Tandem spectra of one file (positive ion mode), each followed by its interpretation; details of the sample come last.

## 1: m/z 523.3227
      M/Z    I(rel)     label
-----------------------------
  79.0548        13   C6H7+
  81.0705        18   C6H9+
  83.0860        12  C6H11+
  93.0705        13   C7H9+
  95.0860        19  C7H11+
  97.1016        12  C7H13+
 105.0704        23   C8H9+
 107.0858        13  C8H11+
 109.1015        20  C8H13+
 119.0861         9  C9H11+
 121.0287        20 C7H5O2+
 121.1017         9  C9H13+
 125.0964        16 C8H13O+
 133.0649        18  C9H9O+
 161.0598        39 C10H9O2+
 189.1132         8 C9H17O4+
 193.0861        59 C11H13O3+
 195.0996        24 C9H16NaO3+
 211.0942       105 C9H16NaO4+
 221.1160        10 C11H18NaO3+
 235.1308        17 C12H20NaO3+
 275.2000         9
 317.2086        18 C18H30NaO3+
 331.1181        13
 335.2193       163 C18H32NaO4+
 431.3169        10 C27H43O4+ (H5NaO4 lost)
 505.3065        20
 523.3254      1000 C27H48NaO8+ precursor
-> Ion C27H48NaO8+, likely [M+Na]+ of C27H48O8; structure open. This scan alone may not settle the call. Estimated probability 0.71. Elutes at 519 s.

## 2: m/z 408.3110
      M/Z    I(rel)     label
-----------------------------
  95.0861        21
 107.0860        28
 119.0858        20
 121.1015        26
 133.1013        24
 135.1169        24
 145.1012        24
 147.1169        28
 159.1169        38
 161.1327        25
 185.1326        20
 199.1481        25
 211.1482        26
 213.1638        69 C16H21+
 225.1637        21
 227.1792        36
 229.1587        24
 241.1589        25
 241.1950        21
 247.1690        21
 267.2107        23
 285.2212        39
 313.2164        24
 319.2421        99 C24H31+ (H11NO4 lost)
 337.2527       458 C24H33O+ (H9NO3 lost)
 355.2633      1000 C24H35O2+ (2 H2O + NH3 lost)
 373.2738       358 C24H37O3+ (H2O + NH3 lost)
 408.3103        83 C24H42NO4+ precursor
-> Likely 7alpha-hydroxy-3-oxo-5beta-cholan-24-oate, CC(CCC(=O)O)C1CCC2C3C(O)CC4CC(=O)CCC4(C)C3CCC12C or a close isomer (C24H38O4, [M+NH4]+). Estimated probability 0.82. Elutes at 522 s.
Structure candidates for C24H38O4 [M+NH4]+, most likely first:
  12alpha-hydroxy-3-oxo-5beta-cholan-24-oate, CC(CCC(=O)O)C1CCC2C3CCC4CC(=O)CCC4(C)C3CC(O)C12C 0.28
  7alpha-hydroxy-3-oxo-5beta-cholan-24-oate, CC(CCC(=O)O)C1CCC2C3C(O)CC4CC(=O)CCC4(C)C3CCC12C 0.21
  CC(CCC(=O)O)C1CCC2C3CC(=O)C4CC(O)CCC4(C)C3CCC12C 0.03
  none of these 0.48

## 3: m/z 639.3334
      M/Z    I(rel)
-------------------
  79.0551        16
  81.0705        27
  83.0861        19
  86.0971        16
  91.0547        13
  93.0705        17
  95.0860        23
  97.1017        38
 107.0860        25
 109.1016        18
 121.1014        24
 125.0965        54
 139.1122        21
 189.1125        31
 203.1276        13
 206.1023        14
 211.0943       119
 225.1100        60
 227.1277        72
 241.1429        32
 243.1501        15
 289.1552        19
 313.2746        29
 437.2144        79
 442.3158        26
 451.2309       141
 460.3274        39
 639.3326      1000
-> Low-mass fragments fit 139.1122 C9H15O+, 125.0965 C8H13O+, 121.1014 C9H13+, 109.1016 C8H13+, 107.0860 C8H11+, 97.1017 C7H13+, 95.0860 C7H11+, 93.0705 C7H9+, 91.0547 C7H7+, 86.0971 C5H12N+, 83.0861 C6H11+, 81.0705 C6H9+. Elutes at 529 s.

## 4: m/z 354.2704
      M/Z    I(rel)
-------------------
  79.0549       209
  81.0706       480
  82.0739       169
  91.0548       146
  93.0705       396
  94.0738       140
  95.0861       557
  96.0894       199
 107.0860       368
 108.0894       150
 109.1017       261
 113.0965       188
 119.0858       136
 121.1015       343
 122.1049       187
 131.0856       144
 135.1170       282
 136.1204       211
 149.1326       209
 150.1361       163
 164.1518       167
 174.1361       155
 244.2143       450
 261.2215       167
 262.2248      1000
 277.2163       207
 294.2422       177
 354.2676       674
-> Ion C21H37O4+, likely [M+H]+ of C21H36O4; structure open. What was isolated is the M+1 isotope of that ion. Estimated probability 0.86. Elutes at 542 s.

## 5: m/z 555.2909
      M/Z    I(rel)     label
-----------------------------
  81.0342        42  C5H5O+
  81.0706       134   C6H9+
  83.0862        91  C6H11+
  85.1018        86  C6H13+
  93.0706        25
  95.0861       172  C7H11+
  97.1017        71  C7H13+
  98.9847       291  H4O4P+
 107.0860        25
 109.0289        42 C6H5O2+
 109.1016       114  C8H13+
 121.1014        22
 123.1171        44  C9H15+
 125.0964        33
 137.1328        26
 155.0105      1000 C3H8O5P+
 189.1121        26
 227.1274        31
 239.2369        73 C16H31O+
 279.2319        22
 313.2737       739 C19H37O3+
 317.0631        54 C9H18O10P+
 393.2405        48 C19H38O6P+
 401.2902        37
-> Probably LPI 16:0, C25H49O12P, as [M+H-H2O]+. Estimated probability 0.82. Elutes at 547 s.

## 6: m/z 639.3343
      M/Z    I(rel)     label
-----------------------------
  79.0547        19   C6H7+
  81.0705        33   C6H9+
  83.0860        20  C6H11+
  91.0545        13   C7H7+
  93.0704        22   C7H9+
  95.0861        27  C7H11+
  97.1019        33  C7H13+
 107.0861        30  C8H11+
 109.1018        23  C8H13+
 119.0857        17  C9H11+
 121.1014        18  C9H13+
 123.0804        15 C8H11O+
 125.0964        69 C8H13O+
 133.1014        12 C10H13+
 147.1171        12 C11H15+
 153.0907        13 C9H13O2+
 189.1126        38 C9H17O4+
 211.0939        71 C9H16NaO4+
 225.1098       103 C10H18NaO4+
 227.1279        82 C12H19O4+
 239.1258        13 C11H20NaO4+
 277.2154        15 C16H30NaO2+
 313.2720        22
 437.2142        64 C21H34NaO8+
 451.2293       138
 579.3495        26
 621.3534        16
 639.3328      1000 C31H52NaO12+ precursor
-> Composition C31H52NaO12+; not identified further. Another ion of the same compound would help confirm this. Estimated probability 0.97. Elutes at 502 s.

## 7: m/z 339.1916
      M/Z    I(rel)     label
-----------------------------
  79.0548        81   C6H7+
  81.0706       208   C6H9+
  83.0863        80  C6H11+
  93.0705       177   C7H9+
  95.0861       201  C7H11+
  99.0810       127 C6H11O+
 105.0706        88   C8H9+
 107.0859       124  C8H11+
 109.0653       120  C7H9O+
 109.1017       164  C8H13+
 119.0859        97  C9H11+
 121.1015        94  C9H13+
 123.0810        96 C8H11O+
 133.1015       180 C10H13+
 135.1171        96 C10H15+
 137.0963       138 C9H13O+
 151.0757        82 C9H11O2+
 151.1118        90 C10H15O+
 163.1119        81 C11H15O+
 205.1229        87 C13H17O2+
 261.1849        98 C17H25O2+ (C3H3NaO lost)
 289.1801       292 C18H25O3+ (C2H3Na lost)
 296.2587        87
 303.2321       137
 307.1903       185
 321.1816      1000
 321.2479       152
 339.1877       194
-> Ion C20H28NaO3+, likely [M+Na]+ of C20H28O3; structure open. This scan alone may not settle the call. Estimated probability 0.85. Elutes at 533 s.

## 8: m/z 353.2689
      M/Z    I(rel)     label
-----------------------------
  79.0549       257   C6H7+
  81.0705       674   C6H9+
  91.0548       127   C7H7+
  93.0704       419   C7H9+
  95.0860       664  C7H11+
 105.0703       147   C8H9+
 107.0859       375  C8H11+
 109.1016       303  C8H13+
 119.0858       141  C9H11+
 121.1014       416  C9H13+
 123.1171       176  C9H15+
 131.0857       226 C10H11+
 133.1013       136 C10H13+
 135.1169       387 C10H15+
 137.1326       105 C10H17+
 145.1012       199 C11H13+
 147.1169       166 C11H15+
 149.1326       339 C11H17+
 159.1169       191 C12H15+
 161.1326       176 C12H17+
 163.1482       257 C12H19+
 173.1326       255 C13H17+
 177.1638       106 C13H21+
 187.1483       149 C14H19+
 233.2263        96 C17H29+
 243.2107       495 C18H27+
 261.2213      1000 C18H29O+ (C3H8O3 lost)
 335.2584       152 C21H35O3+ (H2O lost)
-> Tentatively the lipid MG 18:3 (C21H36O4, [M+H]+). Estimated probability 0.57. Elutes at 529 s.

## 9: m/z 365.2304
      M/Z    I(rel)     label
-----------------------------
  79.0549        18   C6H7+
  81.0706       147   C6H9+
  83.0861        31  C6H11+
  85.0654        18  C5H9O+
  93.0704        31   C7H9+
  95.0861       156  C7H11+
  97.1017        25  C7H13+
 105.0703        19   C8H9+
 107.0860        30  C8H11+
 109.1016        88  C8H13+
 119.0859        28  C9H11+
 121.1015        55  C9H13+
 123.0445        23 C7H7O2+
 123.1171        53  C9H15+
 131.0858        22 C10H11+
 133.1014        28 C10H13+
 135.1170        37 C10H15+
 137.1327        29 C10H17+
 147.1170        42 C11H15+
 149.1328        21 C11H17+
 161.1326        51 C12H17+
 165.1277        24 C11H17O+
 179.1431        30 C12H19O+
 239.1256        20 C11H20NaO4+
 243.2111        39 C18H27+
 261.2215        63 C18H29O+
 279.2319        68 C18H31O2+ (CH3NaO3 lost)
 365.2298      1000 C19H34NaO5+ precursor
-> Best ion formula, uncertain: C19H34NaO5+. Another ion of the same compound would help confirm this. Estimated probability 0.73. Elutes at 546 s.

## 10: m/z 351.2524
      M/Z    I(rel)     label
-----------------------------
  79.0550       263   C6H7+
  81.0706       344   C6H9+
  91.0549       264   C7H7+
  93.0705       482   C7H9+
  95.0861       329  C7H11+
 105.0703       336   C8H9+
 107.0860       367  C8H11+
 109.1017       198  C8H13+
 119.0859       434  C9H11+
 121.1015       389  C9H13+
 131.0857       199 C10H11+
 133.1014       525 C10H13+
 135.1170       392 C10H15+
 145.1013       216 C11H13+
 147.1171       556 C11H15+
 149.1328       218 C11H17+
 159.1169       226 C12H15+
 161.1327       406 C12H17+
 171.1169       211 C13H15+
 173.1325       142 C13H17+
 175.1483       167 C13H19+
 185.1330       151 C14H17+
 241.1951       324 C18H25+
 259.2057      1000 C18H27O+ (C3H8O3 lost)
 277.2161       227 C18H29O2+ (C3H6O2 lost)
 319.0961       122
 333.2051       190
 351.2528       520 C21H35O4+ precursor
-> Ion C21H35O4+, likely [M+H]+ of C21H34O4; structure open. Estimated probability 0.92. Elutes at 509 s.

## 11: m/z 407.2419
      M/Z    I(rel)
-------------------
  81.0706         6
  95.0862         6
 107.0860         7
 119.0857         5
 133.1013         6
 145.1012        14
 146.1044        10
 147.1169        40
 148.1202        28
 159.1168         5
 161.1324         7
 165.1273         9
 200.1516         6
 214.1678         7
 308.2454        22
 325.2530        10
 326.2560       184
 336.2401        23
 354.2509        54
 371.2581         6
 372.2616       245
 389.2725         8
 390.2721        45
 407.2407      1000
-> Low-mass fragments fit 147.1169 C11H15+, 145.1012 C11H13+. Elutes at 493 s.

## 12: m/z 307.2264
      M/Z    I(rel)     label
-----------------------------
  79.0549       269   C6H7+
  81.0705       298   C6H9+
  91.0548       182   C7H7+
  93.0704       238   C7H9+
  95.0497       181  C6H7O+
  95.0861       281  C7H11+
 105.0703       248   C8H9+
 107.0496       232  C7H7O+
 107.0860       366  C8H11+
 109.1016       182  C8H13+
 119.0858       234  C9H11+
 121.0651       216  C8H9O+
 123.0807       233 C8H11O+
 125.0963       229 C8H13O+
 133.1013       210 C10H13+
 135.0806       171 C9H11O+
 145.1013       178 C11H13+
 147.1170       184 C11H15+
 149.0962       257 C10H13O+
 151.1119       250 C10H15O+
 163.0755       617 C10H11O2+
 163.1118       186 C11H15O+
 191.1068      1000 C12H15O2+
 219.1380       283 C14H19O2+ (C5H12O lost)
 271.1687       184
 275.2006       622 C18H27O2+ (CH4O lost)
 289.1782       876
 307.2230       188
-> Best ion formula, uncertain: C19H31O3+. This scan alone may not settle the call. Estimated probability 0.76. Elutes at 545 s.

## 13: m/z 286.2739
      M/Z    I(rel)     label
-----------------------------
  79.0549        28
  81.0705        49   C6H9+
  83.0862        37
  93.0704        35
  95.0861        58  C7H11+
  97.1018        29
 107.0859        23
 109.1015        28
 121.1014        28
 238.2530       156 C16H32N+ (CH4O2 lost)
 250.2530       109 C17H32N+ (2 H2O lost)
 268.2636      1000 C17H34NO+ (H2O lost)
-> Ion C17H36NO2+, likely [M+H]+ of C17H35NO2; structure open. Estimated probability 1.00. Elutes at 498 s.

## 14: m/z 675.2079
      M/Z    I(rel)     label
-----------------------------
 121.0287      1000 C7H5O2+
 176.0833        34
 181.0497        67 C9H9O4+
 189.0913        41 C12H13O2+
 191.0704       171 C11H11O3+
 207.0653        27
 245.0810        32
 345.0971       101 C18H17O7+
 399.1440        31
-> Tentatively COc1cc(C(=O)C(COC(=O)c2ccc(O)cc2)Oc2c(OC)cc(C=CCOC(=O)c3ccc(O)cc3)cc2OC)cc(OC)c1O or a related isomer (C36H34O13, [M+H]+). Another ion of the same compound would help confirm this. Estimated probability 0.51. Elutes at 491 s.

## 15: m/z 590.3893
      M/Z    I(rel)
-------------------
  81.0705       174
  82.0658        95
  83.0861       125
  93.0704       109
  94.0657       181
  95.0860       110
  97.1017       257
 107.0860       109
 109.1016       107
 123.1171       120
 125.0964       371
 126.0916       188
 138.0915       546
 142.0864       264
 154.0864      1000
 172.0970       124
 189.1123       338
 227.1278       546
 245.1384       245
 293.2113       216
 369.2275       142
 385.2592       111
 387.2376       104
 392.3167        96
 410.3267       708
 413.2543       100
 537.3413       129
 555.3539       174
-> Ranked ion formulas (unconfirmed): C30H56NO10+ (100% of fragment height). Assuming C30H56NO10+: assigned ions: 555.3539 C30H51O9+, 537.3413 C30H49O8+, 413.2543 C22H37O7+, 410.3267 C24H44NO4+, 392.3167 C24H42NO3+, 387.2376 C20H35O7+, 385.2592 C21H37O6+, 369.2275 C20H33O6+, 293.2113 C18H29O3+, 245.1384 C12H21O5+, 227.1278 C12H19O4+, 189.1123 C9H17O4+, 172.0970 C8H14NO3+, 154.0864 C8H12NO2+, 125.0964 C8H13O+, 123.1171 C9H15+, 109.1016 C8H13+, 107.0860 C8H11+, 97.1017 C7H13+, 95.0860 C7H11+, 93.0704 C7H9+, 83.0861 C6H11+, 81.0705 C6H9+. Losses from the precursor: H2O + NH3 to 555.3539, C6H12O6 to 410.3267. Elutes at 537 s.

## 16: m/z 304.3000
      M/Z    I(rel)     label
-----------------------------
  91.0547       428   C7H7+
 212.2372       256 C14H30N+ (C7H8 lost)
 304.2998      1000 C21H38N+ precursor
-> [M]+ of C21H38N: Benzododecinium, CCCCCCCCCCCC[N+](C)(C)Cc1ccccc1, or an isomer much like it. Estimated probability 0.97. Elutes at 546 s.
Structure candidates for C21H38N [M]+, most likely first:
  Benzododecinium, CCCCCCCCCCCC[N+](C)(C)Cc1ccccc1 0.97
  none of these 0.03

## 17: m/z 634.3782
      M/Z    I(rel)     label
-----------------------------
  79.0549        56   C6H7+
  81.0705       102   C6H9+
  83.0862        87  C6H11+
  93.0704        79   C7H9+
  97.1017       362  C7H13+
 107.0860       122  C8H11+
 121.1015       187  C9H13+
 125.0964       526 C8H13O+
 135.0806        59 C9H11O+
 139.1118       267 C9H15O+
 153.0911       176 C9H13O2+
 171.1017       155 C9H15O3+
 185.1175        56 C10H17O3+
 189.1123       511 C9H17O4+
 203.1279       299 C10H19O4+
 227.1279      1000 C12H19O4+
 241.1435       519 C13H21O4+
 245.1384       107 C12H21O5+
 259.1537        59 C13H23O5+
 379.2117        51
 393.2270        92
 397.2223       281 C21H33O7+
 411.2379       606 C22H35O7+
 415.2327       332 C21H35O8+
 429.2485       635 C22H37O8+
 563.3211       145 C31H47O9+ (H9NO3 lost)
 581.3322       313 C31H49O10+ (2 H2O + NH3 lost)
 599.3430       271 C31H51O11+ (H2O + NH3 lost)
-> Best ion formula, uncertain: C31H56NO12+. Elutes at 528 s.

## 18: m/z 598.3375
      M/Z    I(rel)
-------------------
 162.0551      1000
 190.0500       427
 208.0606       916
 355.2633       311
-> Ranked ion formulas (unconfirmed): C34H48NO8+ (95% of fragment height); C27H53NO11P+ (98% of fragment height). Assuming C34H48NO8+: main product ions: 355.2633 C24H35O2+, 208.0606 C10H10NO4+, 190.0500 C10H8NO3+, 162.0551 C9H8NO2+. Elutes at 503 s.

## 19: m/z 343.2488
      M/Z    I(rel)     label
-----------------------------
  79.0549       381   C6H7+
  81.0705       237   C6H9+
  83.0498        60  C5H7O+
  83.0862       347  C6H11+
  91.0547        38   C7H7+
  93.0705        81   C7H9+
  95.0861       252  C7H11+
  97.1017       943  C7H13+
 105.0705        32
 107.0860       435  C8H11+
 109.1016       570  C8H13+
 119.0858        55  C9H11+
 121.1014        36
 125.0964       849 C8H13O+
 127.1120       937 C8H15O+
 137.0963       108 C9H13O+
 143.1068       172 C8H15O2+
 145.1222        31
 155.1067       156 C9H15O2+
 171.1021        42 C9H15O3+
 189.1123       134 C9H17O4+
 199.1331       204 C11H19O3+
 201.1485       118 C11H21O3+
 300.1000        42
 307.2266        37
 325.2020        84
 326.3055        44
 343.2484      1000 C19H35O5+ precursor
-> Best ion formula, uncertain: C19H35O5+. Elutes at 520 s.

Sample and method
Organism or sample type: Mus musculus
MS platform: Q Exactive
Preparation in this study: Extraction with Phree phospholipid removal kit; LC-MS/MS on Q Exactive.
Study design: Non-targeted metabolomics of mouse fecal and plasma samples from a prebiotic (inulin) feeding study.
Extract: Phree phospholipid removal kit
Treatment: inulin prebiotic
Data set: Plasma and Fecal Samples
Accession: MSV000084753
